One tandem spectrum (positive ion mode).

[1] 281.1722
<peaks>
109.1011:7 [C8H13+]
127.0726:34 [C5H12NaO2+]
128.0565:4
136.1120:5
137.0960:17 [C9H13O+]
139.0725:22 [C6H12NaO2+]
153.0518:7 [C6H10NaO3+]
245.1510:5
263.1613:32 [C14H24NaO3+ (loss of H2O)]
281.1714:100 [precursor]
</peaks>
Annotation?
Ion formula probably C14H26NaO4+. This spectrum alone may not be enough to confirm it. Retention 2.6 min.

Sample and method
Species named by the depositors: Homo sapiens
Mass spectrometer: Q Exactive
Material: surface swab
Setting: house
Extract: ethanol
Project: Homechem LCMS data
